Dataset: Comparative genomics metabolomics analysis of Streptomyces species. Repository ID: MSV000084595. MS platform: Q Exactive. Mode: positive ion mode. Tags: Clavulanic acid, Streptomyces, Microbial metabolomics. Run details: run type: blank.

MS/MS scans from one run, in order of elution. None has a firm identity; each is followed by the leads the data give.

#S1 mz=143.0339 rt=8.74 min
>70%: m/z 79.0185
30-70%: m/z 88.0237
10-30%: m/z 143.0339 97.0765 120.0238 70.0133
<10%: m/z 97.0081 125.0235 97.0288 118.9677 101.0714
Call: Likely formula C6H6O4 ([M+H]+, ion C6H7O4+).

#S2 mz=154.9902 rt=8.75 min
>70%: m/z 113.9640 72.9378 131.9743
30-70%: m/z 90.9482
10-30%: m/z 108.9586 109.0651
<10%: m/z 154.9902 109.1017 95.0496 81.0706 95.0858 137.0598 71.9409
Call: Reads as inorganic or metal-containing ion. Estimated probability 0.80.

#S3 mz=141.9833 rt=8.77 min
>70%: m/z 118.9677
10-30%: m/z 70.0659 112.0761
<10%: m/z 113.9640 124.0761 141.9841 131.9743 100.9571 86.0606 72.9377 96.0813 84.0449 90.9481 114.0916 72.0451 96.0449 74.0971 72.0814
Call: Reads as chromium adduct ion (CrC2H6N2O2+). Estimated probability 0.60.

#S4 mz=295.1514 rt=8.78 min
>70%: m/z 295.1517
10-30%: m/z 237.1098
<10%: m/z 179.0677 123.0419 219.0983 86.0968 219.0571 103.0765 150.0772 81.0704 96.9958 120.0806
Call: Small ions: 86.0968 C5H12N+, 81.0704 C6H9+.

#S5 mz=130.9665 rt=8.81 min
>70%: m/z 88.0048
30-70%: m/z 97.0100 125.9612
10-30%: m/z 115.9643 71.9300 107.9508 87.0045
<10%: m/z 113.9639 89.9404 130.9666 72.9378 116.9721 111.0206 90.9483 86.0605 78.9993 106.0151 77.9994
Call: Reads as iron adduct ion (FeC2H5NO2+). This scan alone may not settle the call. Estimated probability 0.95.

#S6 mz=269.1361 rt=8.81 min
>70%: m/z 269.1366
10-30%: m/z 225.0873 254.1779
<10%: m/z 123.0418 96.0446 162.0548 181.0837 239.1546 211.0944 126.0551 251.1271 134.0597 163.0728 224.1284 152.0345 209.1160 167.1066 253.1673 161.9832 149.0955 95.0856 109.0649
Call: Precursor loses H2O to 251.1271, C2H4O2 to 209.1160. Small ions: 96.0446 C5H6NO+, 95.0856 C7H11+.

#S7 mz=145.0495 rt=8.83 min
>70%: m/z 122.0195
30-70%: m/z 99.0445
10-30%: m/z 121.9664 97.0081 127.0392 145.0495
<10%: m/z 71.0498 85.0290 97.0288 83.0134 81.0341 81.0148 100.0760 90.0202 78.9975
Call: Composition C6H9O4+; not identified further. Some main peaks are unassigned, so the spectrum may be mixed.

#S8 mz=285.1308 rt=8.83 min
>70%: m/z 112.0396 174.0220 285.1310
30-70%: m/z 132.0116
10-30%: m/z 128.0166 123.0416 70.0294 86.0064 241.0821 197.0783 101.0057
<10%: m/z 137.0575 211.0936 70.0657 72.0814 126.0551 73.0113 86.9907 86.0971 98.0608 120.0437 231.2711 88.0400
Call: Best ion formula, uncertain: C12H22NaO6+. This scan alone may not settle the call.

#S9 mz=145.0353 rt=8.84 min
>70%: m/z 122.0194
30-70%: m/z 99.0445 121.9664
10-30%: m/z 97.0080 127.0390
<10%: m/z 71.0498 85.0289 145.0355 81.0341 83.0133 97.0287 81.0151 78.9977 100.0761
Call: Unassigned.

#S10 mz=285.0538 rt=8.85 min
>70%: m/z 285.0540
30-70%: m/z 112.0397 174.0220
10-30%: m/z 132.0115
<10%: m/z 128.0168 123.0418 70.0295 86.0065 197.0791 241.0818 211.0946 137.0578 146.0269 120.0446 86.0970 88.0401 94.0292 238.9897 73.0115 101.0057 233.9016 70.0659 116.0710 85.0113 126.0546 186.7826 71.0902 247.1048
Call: Formula candidates: C11H13N2O5S+, score 0.71. If right, neutral C11H12N2O5S, [M+H]+. Under C11H13N2O5S+: fragments: 174.0220 C6H8NO3S+, 146.0269 C5H8NO2S+, 132.0115 C4H6NO2S+, 128.0168 C5H6NOS+, 120.0446 C7H6NO+, 112.0397 C5H6NO2+, 94.0292 C5H4NO+, 88.0401 C3H6NO2+, 86.0065 C3H4NS+, 70.0295 C3H4NO+.

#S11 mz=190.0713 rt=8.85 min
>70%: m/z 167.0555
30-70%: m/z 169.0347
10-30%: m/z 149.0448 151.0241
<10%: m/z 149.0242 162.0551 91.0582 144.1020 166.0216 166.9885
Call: Reads as siloxane background ion. Estimated probability 0.95.

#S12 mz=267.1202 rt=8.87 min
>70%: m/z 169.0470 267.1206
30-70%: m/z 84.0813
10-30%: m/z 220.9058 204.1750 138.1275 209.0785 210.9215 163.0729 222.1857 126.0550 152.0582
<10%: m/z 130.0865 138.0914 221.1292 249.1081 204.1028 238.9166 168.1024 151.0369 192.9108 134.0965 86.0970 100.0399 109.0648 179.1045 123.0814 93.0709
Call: Small ions: 138.0914 C8H12NO+, 134.0965 C9H12N+, 130.0865 C6H12NO2+, 123.0814 C8H11O+, 100.0399 C4H6NO2+, 84.0813 C5H10N+.

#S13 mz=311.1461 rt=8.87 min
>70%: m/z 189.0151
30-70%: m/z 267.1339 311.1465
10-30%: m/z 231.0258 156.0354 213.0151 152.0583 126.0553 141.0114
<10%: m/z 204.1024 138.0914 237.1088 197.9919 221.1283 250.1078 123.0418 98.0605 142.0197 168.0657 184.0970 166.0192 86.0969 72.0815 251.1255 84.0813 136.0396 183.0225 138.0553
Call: Best ion formula, uncertain: C14H24NaO6+. This scan alone may not settle the call. Some main peaks are unassigned, so the spectrum may be mixed.

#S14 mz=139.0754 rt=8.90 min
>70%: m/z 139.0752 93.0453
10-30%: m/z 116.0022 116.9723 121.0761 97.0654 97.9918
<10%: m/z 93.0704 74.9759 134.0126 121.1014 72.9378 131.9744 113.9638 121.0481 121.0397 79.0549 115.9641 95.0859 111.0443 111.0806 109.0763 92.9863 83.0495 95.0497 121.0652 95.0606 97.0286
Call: Best ion formula, uncertain: C8H11O2+.

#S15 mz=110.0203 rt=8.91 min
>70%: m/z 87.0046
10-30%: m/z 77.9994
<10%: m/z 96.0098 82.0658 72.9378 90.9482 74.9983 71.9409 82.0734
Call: Reads as magnesium adduct ion (MgC2H4N3O+). This scan alone may not settle the call. Estimated probability 0.90.

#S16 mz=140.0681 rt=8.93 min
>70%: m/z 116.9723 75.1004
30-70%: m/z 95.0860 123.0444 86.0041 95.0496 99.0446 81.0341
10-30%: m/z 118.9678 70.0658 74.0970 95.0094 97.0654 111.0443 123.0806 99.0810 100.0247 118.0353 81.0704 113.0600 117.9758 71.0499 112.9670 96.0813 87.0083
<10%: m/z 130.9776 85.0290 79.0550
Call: Small ions: 79.0550 C6H7+, 71.0499 C4H7O+, 70.0658 C4H8N+.

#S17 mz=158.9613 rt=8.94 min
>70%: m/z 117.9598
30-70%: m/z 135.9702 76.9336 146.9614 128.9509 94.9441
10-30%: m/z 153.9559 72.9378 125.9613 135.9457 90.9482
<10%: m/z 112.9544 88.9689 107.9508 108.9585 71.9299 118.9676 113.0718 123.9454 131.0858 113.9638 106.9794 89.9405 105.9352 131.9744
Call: Reads as inorganic or metal-containing ion. Estimated probability 0.80.

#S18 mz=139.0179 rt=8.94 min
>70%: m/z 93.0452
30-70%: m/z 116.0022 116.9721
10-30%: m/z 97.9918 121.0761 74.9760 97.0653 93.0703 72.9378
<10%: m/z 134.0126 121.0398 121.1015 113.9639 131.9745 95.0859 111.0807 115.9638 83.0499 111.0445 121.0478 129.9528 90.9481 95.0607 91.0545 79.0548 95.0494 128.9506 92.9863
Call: No annotation.

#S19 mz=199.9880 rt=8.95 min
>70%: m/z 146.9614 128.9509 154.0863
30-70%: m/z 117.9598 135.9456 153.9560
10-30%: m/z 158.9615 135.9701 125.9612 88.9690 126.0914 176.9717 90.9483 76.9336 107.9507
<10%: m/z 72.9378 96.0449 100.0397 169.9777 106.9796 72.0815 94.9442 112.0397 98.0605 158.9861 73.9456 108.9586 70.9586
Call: Reads as inorganic or metal-containing ion. Estimated probability 0.80.
